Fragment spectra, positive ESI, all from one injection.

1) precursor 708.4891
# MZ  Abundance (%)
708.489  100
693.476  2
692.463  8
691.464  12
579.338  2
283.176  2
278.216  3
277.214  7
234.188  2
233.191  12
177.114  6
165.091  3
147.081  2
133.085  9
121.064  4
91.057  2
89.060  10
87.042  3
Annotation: Ion formula probably C36H70NO12+. (p = 0.59). Retention 8.1 min.
Possible structures for C36H66O12 [M+NH4]+ (probability): 0.05 Octoxynol-11, CC(C)(C)CC(C)(C)c1ccc(OCCOCCOCCOCCOCCOCCOCCOCCOCCOCCOCCO)cc1; 0.05 CCCCCCCCc1ccc(OCCOCCOCCOCCOCCOCCOCCOCCOCCOCCOCCO)cc1; 0.90 other
Peaks: 89.060 = C4H9O2+; 121.064 = C8H9O+; 133.085 = C6H13O3+; 147.081 = C10H11O+; 165.091 = C10H13O2+; 233.191 = C16H25O+; 277.214 = C18H29O2+; 579.338 = C28H51O12+ (loss of C8H19N); 691.464 = C36H67O12+ (loss of NH3); 708.489 = C36H70NO12+ precursor

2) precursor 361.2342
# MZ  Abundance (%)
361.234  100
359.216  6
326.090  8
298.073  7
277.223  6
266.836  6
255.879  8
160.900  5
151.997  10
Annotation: Ion formula probably C20H34NaO4+. This scan alone may not settle the call. Retention 8.0 min.

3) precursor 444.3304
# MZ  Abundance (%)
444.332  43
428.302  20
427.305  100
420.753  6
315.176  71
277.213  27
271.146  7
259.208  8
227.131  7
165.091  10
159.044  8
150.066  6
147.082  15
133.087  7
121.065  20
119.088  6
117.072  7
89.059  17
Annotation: [M+NH4]+ of C24H42O6, probably CC(C)(C)CC(C)(C)c1ccc(OCCOCCOCCOCCOCCO)cc1. Likely class: Benzene and substituted derivatives. This scan alone may not settle the call. (p = 0.72). Retention 8.2 min.
Possible structures for C24H42O6 [M+NH4]+ (probability): 0.72 CC(C)(C)CC(C)(C)c1ccc(OCCOCCOCCOCCOCCO)cc1; 0.28 other
Peaks: 121.065 = C8H9O+; 159.044 = C10H7O2+; 165.091 = C10H13O2+; 427.305 = C24H43O6+ (loss of NH3); 428.302 = C23H42NO6+ (loss of CH4); 444.332 = C24H46NO6+ precursor

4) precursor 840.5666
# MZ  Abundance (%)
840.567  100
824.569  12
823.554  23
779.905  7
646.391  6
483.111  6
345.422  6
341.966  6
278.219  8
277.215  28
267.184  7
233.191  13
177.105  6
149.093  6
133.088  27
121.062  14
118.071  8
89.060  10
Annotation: Ion formula probably C42H82NO15+. This scan alone may not settle the call. Retention 8.3 min.

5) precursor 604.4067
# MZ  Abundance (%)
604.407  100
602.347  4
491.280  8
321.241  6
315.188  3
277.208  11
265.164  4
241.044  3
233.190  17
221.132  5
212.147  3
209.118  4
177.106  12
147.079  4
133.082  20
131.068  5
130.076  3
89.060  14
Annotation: Ion formula probably C28H62NO10S+. This spectrum alone may not be enough to confirm it. (p = 0.63). Retention 8.3 min.
Peaks: 89.060 = C4H9O2+; 147.079 = C10H11O+; 212.147 = C12H22NS+; 221.132 = C17H17+; 233.190 = C16H25O+; 265.164 = C12H25O6+; 321.241 = C20H33O3+; 604.407 = C28H62NO10S+ precursor

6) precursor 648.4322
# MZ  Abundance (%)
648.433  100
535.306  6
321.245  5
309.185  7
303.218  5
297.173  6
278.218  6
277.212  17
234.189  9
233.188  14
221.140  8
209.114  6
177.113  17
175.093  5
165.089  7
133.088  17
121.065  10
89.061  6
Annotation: Ion formula probably C33H62NO11+. This spectrum alone may not be enough to confirm it. (p = 0.79). Retention 8.3 min.
Peaks: 121.065 = C8H9O+; 165.089 = C10H13O2+; 233.188 = C16H25O+; 277.212 = C18H29O2+; 309.185 = C21H25O2+; 535.306 = C26H47O11+ (loss of C7H15N); 648.433 = C33H62NO11+ precursor

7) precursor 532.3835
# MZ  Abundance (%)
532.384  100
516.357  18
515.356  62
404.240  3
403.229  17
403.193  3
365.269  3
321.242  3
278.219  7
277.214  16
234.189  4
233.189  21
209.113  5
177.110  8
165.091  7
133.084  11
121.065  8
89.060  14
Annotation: [M+NH4]+ of C28H50O8, probably CC(C)(C)CC(C)(C)c1ccc(OCCOCCOCCOCCOCCOCCOCCO)cc1. Likely class: Benzene and substituted derivatives. (p = 0.75). Retention 8.1 min.
Possible structures for C28H50O8 [M+NH4]+ (probability): 0.75 CC(C)(C)CC(C)(C)c1ccc(OCCOCCOCCOCCOCCOCCOCCO)cc1; 0.04 CCCCCC(C)(C)c1ccc(OCCOCCOCCOCCOCCOCCOCCO)cc1; 0.21 other
Peaks: 121.065 = C8H9O+; 165.091 = C10H13O2+; 233.189 = C16H25O+ (*CCOc1ccc(C(C)(C)CC(C)(C)C)cc1); 277.214 = C18H29O2+ (*CCOCCOc1ccc(C(C)(C)CC(C)(C)C)cc1); 403.229 = C20H35O8+ (*c1ccc(OCCOCCOCCOCCOCCOCCOCCO)cc1); 515.356 = C28H51O8+ (loss of NH3); 532.384 = C28H54NO8+ precursor

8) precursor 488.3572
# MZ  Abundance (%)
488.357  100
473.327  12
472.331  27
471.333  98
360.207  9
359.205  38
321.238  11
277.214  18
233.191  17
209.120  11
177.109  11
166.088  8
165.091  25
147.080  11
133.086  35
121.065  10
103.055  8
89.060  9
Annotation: [M+NH4]+ of C26H46O7, probably CC(C)(C)CC(C)(C)c1ccc(OCCOCCOCCOCCOCCOCCO)cc1. Likely class: Benzene and substituted derivatives. (p = 0.75). Retention 8.1 min.
Possible structures for C26H46O7 [M+NH4]+ (probability): 0.75 CC(C)(C)CC(C)(C)c1ccc(OCCOCCOCCOCCOCCOCCO)cc1; 0.25 other
Peaks: 103.055 = C8H7+; 121.065 = C8H9O+; 147.080 = C10H11O+; 165.091 = C10H13O2+; 233.191 = C16H25O+ (*CCOc1ccc(C(C)(C)CC(C)(C)C)cc1); 359.205 = C18H31O7+ (*c1ccc(OCCOCCOCCOCCOCCOCCO)cc1); 471.333 = C26H47O7+ (loss of NH3); 488.357 = C26H50NO7+ precursor

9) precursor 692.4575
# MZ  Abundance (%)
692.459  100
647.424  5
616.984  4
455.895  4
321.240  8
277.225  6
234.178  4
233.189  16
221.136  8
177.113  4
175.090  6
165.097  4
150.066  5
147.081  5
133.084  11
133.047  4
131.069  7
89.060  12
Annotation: Ion formula probably C35H66NO12+. This spectrum alone may not be enough to confirm it. (p = 0.70). Retention 8.3 min.
Peaks: 89.060 = C4H9O2+; 131.069 = C6H11O3+; 133.084 = C6H13O3+; 147.081 = C10H11O+; 177.113 = C8H17O4+; 221.136 = C10H21O5+; 233.189 = C16H25O+; 321.240 = C20H33O3+; 692.459 = C35H66NO12+ precursor

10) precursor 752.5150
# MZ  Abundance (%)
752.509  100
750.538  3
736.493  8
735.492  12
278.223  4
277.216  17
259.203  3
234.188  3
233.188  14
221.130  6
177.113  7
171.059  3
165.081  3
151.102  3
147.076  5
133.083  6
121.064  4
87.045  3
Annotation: Ion formula probably C38H74NO13+. (p = 0.76). Retention 8.2 min.
Peaks: 87.045 = C4H7O2+; 121.064 = C8H9O+; 177.113 = C8H17O4+; 221.130 = C17H17+; 233.188 = C16H25O+; 259.203 = C18H27O+; 277.216 = C18H29O2+; 735.492 = C38H71O13+ (loss of NH3); 752.509 = C38H74NO13+ precursor

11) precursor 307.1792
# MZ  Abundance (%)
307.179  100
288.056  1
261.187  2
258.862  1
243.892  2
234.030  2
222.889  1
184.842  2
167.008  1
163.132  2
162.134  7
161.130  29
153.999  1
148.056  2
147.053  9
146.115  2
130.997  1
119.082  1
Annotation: The ion is C20H23N2O+. This scan alone may not settle the call. Retention 8.3 min.

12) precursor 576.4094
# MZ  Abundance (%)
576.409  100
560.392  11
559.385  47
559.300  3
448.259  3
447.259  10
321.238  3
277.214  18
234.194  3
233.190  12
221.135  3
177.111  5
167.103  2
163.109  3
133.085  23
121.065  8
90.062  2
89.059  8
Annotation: [M+NH4]+ of C30H54O9; best candidate, uncertain: Anapoe-X-114, CC(C)(C)CC(C)(C)c1ccc(OCCOCCOCCOCCOCCOCCOCCOCCO)cc1. Likely class: Benzene and substituted derivatives. (p = 0.56). Retention 8.1 min.
Possible structures for C30H54O9 [M+NH4]+ (probability): 0.56 Anapoe-X-114, CC(C)(C)CC(C)(C)c1ccc(OCCOCCOCCOCCOCCOCCOCCOCCO)cc1; 0.04 CCCCCCCCc1ccc(OCCOCCOCCOCCOCCOCCOCCOCCO)cc1; 0.40 other
Peaks: 89.059 = C4H9O2+; 121.065 = C8H9O+; 133.085 = C6H13O3+; 177.111 = C8H17O4+; 221.135 = C10H21O5+; 233.190 = C16H25O+; 277.214 = C18H29O2+; 447.259 = C22H39O9+ (loss of C8H19N); 559.385 = C30H55O9+ (loss of NH3); 576.409 = C30H58NO9+ precursor

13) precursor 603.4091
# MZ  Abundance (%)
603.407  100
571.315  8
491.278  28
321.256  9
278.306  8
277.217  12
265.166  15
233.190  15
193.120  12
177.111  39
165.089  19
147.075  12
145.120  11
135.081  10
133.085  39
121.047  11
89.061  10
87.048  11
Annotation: Ion formula probably C32H59O10+. This scan alone may not settle the call. Retention 8.2 min.

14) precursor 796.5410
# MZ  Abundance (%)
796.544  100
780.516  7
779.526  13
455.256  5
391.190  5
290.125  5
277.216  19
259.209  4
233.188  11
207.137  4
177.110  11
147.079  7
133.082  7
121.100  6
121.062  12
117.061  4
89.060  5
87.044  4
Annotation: Ion formula probably C40H78NO14+. This scan alone may not settle the call. (p = 0.80). Retention 8.2 min.
Possible structures for C40H74O14 [M+NH4]+ (probability): 0.13 Triton X-100.13, CC(C)(C)CC(C)(C)c1ccc(OCCOCCOCCOCCOCCOCCOCCOCCOCCOCCOCCOCCOCCO)cc1; 0.07 CCCCCCCCc1ccc(OCCOCCOCCOCCOCCOCCOCCOCCOCCOCCOCCOCCOCCO)cc1; 0.80 other
Peaks: 87.044 = C4H7O2+; 89.060 = C4H9O2+; 121.100 = C9H13+; 147.079 = C10H11O+; 177.110 = C8H17O4+; 207.137 = C13H19O2+; 233.188 = C16H25O+; 277.216 = C18H29O2+; 290.125 = C12H20NO7+; 391.190 = C25H27O4+; 796.544 = C40H78NO14+ precursor

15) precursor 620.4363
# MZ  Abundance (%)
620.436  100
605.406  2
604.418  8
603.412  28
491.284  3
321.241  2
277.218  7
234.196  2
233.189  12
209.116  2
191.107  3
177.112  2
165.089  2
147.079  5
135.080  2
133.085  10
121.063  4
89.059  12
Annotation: [M+NH4]+ of C32H58O10; best candidate, uncertain: Igepal CA, CC(C)(C)CC(C)(C)c1ccc(OCCOCCOCCOCCOCCOCCOCCOCCOCCO)cc1. Likely class: Benzene and substituted derivatives. (p = 0.57). Retention 7.9 min.
Possible structures for C32H58O10 [M+NH4]+ (probability): 0.57 Igepal CA, CC(C)(C)CC(C)(C)c1ccc(OCCOCCOCCOCCOCCOCCOCCOCCOCCO)cc1; 0.13 CCCCCCCCc1ccc(OCCOCCOCCOCCOCCOCCOCCOCCOCCO)cc1; 0.30 other
Peaks: 89.059 = C4H9O2+; 121.063 = C8H9O+; 133.085 = C6H13O3+; 135.080 = C9H11O+; 147.079 = C10H11O+; 165.089 = C10H13O2+; 177.112 = C8H17O4+; 191.107 = C12H15O2+; 209.116 = C12H17O3+; 233.189 = C16H25O+; 321.241 = C20H33O3+; 491.284 = C24H43O10+ (loss of C8H19N); 603.412 = C32H59O10+ (loss of NH3); 620.436 = C32H62NO10+ precursor

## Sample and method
Species: Citrus sinensis
MS platform: maXis 4G
Material: leaf
Extract: ethanol (100%)
Data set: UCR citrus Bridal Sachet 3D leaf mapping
